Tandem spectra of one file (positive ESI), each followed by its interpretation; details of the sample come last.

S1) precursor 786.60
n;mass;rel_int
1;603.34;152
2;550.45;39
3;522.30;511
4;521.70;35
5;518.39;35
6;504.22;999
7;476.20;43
Tentative composition C44H85NO8P+. This scan alone may not settle the call. Observed at 25.8 min.

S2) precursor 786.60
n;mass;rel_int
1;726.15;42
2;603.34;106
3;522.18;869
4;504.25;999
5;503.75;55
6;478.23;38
Tentative composition C44H85NO8P+. Observed at 25.9 min.

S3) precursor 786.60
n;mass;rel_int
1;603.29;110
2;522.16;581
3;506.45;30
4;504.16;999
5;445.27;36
Tentative composition C44H85NO8P+. This scan alone may not settle the call. Observed at 25.9 min.

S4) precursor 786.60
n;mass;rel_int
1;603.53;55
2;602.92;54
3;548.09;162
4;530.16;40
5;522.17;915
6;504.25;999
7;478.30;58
Tentative composition C44H85NO8P+. This scan alone may not settle the call. Observed at 25.9 min.

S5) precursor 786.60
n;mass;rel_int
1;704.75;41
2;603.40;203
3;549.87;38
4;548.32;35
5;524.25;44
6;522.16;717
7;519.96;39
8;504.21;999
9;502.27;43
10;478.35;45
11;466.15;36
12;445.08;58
Tentative composition C44H85NO8P+. Observed at 26.0 min.

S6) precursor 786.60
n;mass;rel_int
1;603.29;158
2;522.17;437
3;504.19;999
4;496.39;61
Tentative composition C44H85NO8P+. Observed at 26.0 min.

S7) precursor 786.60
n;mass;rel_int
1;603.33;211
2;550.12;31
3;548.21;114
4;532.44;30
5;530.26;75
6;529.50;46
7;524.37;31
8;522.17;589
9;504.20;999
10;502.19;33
Tentative composition C44H85NO8P+. This scan alone may not settle the call. Observed at 26.0 min.

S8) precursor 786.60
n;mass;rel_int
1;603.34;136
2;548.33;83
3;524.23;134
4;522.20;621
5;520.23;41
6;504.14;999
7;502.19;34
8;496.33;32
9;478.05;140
Tentative composition C44H85NO8P+. This scan alone may not settle the call. Observed at 26.0 min.

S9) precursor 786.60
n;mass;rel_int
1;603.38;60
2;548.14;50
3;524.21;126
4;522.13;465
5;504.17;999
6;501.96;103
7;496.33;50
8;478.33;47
Tentative composition C44H85NO8P+. Observed at 26.1 min.

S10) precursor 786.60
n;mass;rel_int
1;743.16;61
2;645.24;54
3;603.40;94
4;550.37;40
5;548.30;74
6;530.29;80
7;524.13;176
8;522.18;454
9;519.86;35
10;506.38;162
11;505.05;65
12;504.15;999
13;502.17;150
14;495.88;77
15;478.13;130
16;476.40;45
Tentative composition C44H85NO8P+. Observed at 26.1 min.

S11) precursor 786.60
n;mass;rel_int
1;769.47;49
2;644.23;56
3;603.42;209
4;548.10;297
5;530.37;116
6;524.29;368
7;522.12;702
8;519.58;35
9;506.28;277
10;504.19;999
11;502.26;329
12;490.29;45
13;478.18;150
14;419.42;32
Tentative composition C44H85NO8P+. Observed at 26.2 min.

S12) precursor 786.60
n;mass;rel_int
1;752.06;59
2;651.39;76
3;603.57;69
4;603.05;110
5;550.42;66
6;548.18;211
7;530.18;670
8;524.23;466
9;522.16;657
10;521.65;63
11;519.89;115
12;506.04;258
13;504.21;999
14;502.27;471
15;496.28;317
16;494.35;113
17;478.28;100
Tentative composition C44H85NO8P+. Observed at 26.3 min.

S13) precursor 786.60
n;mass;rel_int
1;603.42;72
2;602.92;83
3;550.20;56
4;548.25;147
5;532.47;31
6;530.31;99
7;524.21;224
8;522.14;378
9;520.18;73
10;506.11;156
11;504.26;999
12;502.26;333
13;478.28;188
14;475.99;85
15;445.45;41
Tentative composition C44H85NO8P+. Observed at 26.3 min.

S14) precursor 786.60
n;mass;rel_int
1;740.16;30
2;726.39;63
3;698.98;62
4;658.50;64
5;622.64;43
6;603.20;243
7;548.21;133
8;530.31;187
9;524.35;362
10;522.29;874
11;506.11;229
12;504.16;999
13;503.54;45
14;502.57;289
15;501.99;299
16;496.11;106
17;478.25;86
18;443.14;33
Tentative composition C44H85NO8P+. Observed at 26.3 min.

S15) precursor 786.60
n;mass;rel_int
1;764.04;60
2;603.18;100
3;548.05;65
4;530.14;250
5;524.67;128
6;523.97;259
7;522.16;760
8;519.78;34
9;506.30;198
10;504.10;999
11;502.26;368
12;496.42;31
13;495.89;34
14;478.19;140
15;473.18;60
Tentative composition C44H85NO8P+. Observed at 26.4 min.

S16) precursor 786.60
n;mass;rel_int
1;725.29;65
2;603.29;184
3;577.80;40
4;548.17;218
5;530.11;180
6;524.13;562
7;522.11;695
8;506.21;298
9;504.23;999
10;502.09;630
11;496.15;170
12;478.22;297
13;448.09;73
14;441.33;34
Tentative composition C44H85NO8P+. Observed at 26.4 min.

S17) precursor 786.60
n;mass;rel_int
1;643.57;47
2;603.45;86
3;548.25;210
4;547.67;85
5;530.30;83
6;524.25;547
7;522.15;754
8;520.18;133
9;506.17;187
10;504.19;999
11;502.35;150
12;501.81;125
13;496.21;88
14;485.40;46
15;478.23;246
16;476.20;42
Tentative composition C44H85NO8P+. Observed at 26.4 min.

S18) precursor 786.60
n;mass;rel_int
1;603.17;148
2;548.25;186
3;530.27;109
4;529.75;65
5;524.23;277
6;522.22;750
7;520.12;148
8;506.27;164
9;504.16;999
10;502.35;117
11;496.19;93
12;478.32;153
Tentative composition C44H85NO8P+. Observed at 26.5 min.

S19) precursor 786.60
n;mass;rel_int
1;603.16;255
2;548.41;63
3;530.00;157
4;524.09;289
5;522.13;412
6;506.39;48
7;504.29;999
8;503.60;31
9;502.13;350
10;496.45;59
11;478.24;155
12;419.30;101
Tentative composition C44H85NO8P+. Observed at 26.5 min.

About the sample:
Sample origin: Homo sapiens
Preparation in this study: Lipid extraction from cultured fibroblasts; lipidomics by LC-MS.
Treatment: mock infection
Material: fibroblast cells
Genotype: PEX3 knockdown
Dataset: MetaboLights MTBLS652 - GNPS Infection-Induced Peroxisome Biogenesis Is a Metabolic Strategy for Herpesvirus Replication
